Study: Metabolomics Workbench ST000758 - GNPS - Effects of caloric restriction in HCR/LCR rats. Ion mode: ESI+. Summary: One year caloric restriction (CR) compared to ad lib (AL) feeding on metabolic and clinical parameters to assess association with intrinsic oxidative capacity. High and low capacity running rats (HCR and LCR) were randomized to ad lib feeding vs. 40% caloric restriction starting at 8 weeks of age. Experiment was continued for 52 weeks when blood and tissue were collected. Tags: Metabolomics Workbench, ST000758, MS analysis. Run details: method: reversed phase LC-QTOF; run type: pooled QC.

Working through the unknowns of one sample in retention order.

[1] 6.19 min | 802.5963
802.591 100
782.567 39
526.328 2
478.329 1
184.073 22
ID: Best ion formula, uncertain: C44H85NO9P+.

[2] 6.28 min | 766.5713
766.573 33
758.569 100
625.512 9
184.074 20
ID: Composition C44H81NO7P+; not identified further. Some main peaks are unassigned, so the spectrum may be mixed.

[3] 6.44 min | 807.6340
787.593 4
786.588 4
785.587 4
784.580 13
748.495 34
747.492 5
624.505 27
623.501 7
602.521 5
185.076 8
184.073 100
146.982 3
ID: A weak lead: SM 42:5;O2, C47H87N2O6P, [M+H]+. Estimated probability 0.68.
Peak formulas, by exact mass: 184.073 C5H15NO4P+

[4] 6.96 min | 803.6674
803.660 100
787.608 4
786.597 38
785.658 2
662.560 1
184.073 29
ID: Best ion formula, uncertain: C45H92N2O7P+.

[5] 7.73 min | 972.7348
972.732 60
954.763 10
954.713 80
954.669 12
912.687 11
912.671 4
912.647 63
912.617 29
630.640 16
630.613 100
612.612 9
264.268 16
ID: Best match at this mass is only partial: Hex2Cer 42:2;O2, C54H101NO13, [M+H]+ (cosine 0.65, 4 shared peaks). No formula scored well.

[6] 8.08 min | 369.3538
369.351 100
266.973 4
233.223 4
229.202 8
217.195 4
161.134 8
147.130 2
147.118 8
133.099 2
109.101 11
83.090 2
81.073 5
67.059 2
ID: Composition C27H45+; not identified further. Possibly formed in the source.

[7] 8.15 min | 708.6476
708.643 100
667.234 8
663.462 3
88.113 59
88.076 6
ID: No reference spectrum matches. Tentative formulas, best first: C44H86NO5+ (58% of fragment height). Fragments with one fitting formula: 88.113 C5H14N+, 88.076 C4H10NO+.

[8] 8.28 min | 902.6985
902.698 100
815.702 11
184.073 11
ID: Best ion formula, uncertain: C54H97NO7P+.

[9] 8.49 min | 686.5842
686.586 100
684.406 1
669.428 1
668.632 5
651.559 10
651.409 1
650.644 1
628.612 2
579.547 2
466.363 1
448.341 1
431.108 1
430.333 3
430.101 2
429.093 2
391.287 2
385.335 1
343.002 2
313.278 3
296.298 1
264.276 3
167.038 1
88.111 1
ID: Composition C42H81KNO3+; not identified further. Another ion of the same compound would help confirm this.

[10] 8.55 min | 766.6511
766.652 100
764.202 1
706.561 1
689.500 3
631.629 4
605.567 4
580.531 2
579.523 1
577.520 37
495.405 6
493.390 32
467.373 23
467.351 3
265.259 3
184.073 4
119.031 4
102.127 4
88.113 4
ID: Best ion formula, uncertain: C46H88NO7+.
Peak formulas, by exact mass: 184.073 C9H12O4+•; 467.373 C28H51O5+; 493.390 C30H53O5+; 495.405 C30H55O5+; 577.520 C37H69O4+ loss of C9H19NO3; 580.531 C36H70NO4+ loss of C10H18O3; 605.567 C43H73O+ loss of C3H15NO6; 766.652 C46H88NO7+ precursor

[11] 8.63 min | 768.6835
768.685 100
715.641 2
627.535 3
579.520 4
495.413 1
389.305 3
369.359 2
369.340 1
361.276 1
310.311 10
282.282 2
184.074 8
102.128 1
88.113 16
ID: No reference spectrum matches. No formula scored well. Fragments with one fitting formula: 102.128 C6H16N+, 88.113 C5H14N+.

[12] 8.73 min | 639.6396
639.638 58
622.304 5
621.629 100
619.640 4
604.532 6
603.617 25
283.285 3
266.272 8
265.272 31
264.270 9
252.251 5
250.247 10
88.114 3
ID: Best ion formula, uncertain: C40H83N2O3+. Another ion of the same compound would help confirm this. Estimated probability 0.67.
Peak formulas, by exact mass: 264.270 C18H34N+; 603.617 C40H79N2O+ loss of 2 H2O; 621.629 C40H81N2O2+ loss of H2O; 639.638 C40H83N2O3+ precursor

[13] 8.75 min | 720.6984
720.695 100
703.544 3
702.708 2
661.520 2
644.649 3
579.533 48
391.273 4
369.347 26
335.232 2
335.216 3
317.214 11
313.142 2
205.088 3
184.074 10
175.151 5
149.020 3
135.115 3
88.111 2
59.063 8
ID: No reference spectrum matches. Tentative formulas, best first: C45H90N3O3+ (56% of fragment height).

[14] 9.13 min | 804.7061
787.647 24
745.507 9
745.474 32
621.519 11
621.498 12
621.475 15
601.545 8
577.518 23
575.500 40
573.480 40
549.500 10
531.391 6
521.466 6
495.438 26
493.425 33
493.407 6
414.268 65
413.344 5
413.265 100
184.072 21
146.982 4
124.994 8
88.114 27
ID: Best ion formula, uncertain: C50H94NO6+. This scan alone may not settle the call.

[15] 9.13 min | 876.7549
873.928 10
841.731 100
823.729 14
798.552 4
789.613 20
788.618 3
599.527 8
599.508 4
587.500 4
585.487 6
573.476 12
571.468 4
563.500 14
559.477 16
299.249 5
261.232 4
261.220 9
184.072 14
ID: Best ion formula, uncertain: C54H100NO7+. The selected precursor is its M+2 isotope peak.

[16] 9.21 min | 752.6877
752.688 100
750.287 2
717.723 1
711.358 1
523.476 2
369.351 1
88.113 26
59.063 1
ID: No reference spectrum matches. Tentative formulas, best first: C50H90NO3+ (56% of fragment height). Fragments with one fitting formula: 88.113 C5H14N+.

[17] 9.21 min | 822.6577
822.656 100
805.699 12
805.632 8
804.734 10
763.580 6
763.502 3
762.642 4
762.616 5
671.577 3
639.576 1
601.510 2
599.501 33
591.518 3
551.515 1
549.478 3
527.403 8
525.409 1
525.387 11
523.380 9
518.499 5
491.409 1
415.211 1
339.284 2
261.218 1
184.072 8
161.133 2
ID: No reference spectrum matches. No formula scored well. Precursor loses NH3 to 805.632. Fragments with one fitting formula: 161.133 C12H17+.

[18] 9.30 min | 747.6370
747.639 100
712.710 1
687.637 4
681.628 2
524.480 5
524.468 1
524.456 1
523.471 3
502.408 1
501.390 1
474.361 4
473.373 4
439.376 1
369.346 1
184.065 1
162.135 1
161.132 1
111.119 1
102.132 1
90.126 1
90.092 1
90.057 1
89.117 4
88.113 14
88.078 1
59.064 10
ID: Best ion formula, uncertain: C49H83N2O3+. Another ion of the same compound would help confirm this.

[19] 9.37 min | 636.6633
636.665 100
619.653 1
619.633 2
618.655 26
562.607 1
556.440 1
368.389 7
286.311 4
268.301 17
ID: Tentatively N-[(2S,3R)-3-hydroxyoctadecan-2-yl]tetracosanamide, CCCCCCCCCCCCCCCCCCCCCCCC(=O)NC(C)C(O)CCCCCCCCCCCCCCC or a related isomer (C42H85NO2, [M+H]+). Estimated probability 0.53.
Chance of each structure for C42H85NO2 [M+H]+: N-[(2S,3R)-3-hydroxyoctadecan-2-yl]tetracosanamide, CCCCCCCCCCCCCCCCCCCCCCCC(=O)NC(C)C(O)CCCCCCCCCCCCCCC, p=0.53; N-(1-hydroxyoctadecan-2-yl)tetracosanamide, CCCCCCCCCCCCCCCCCCCCCCCC(=O)NC(CO)CCCCCCCCCCCCCCCC, p=0.05; none of these, p=0.42
Peak formulas, by exact mass: 268.301 C18H38N+; 286.311 C18H40NO+; 368.389 C24H50NO+; 618.655 C42H84NO+ loss of H2O; 636.665 C42H86NO2+ precursor
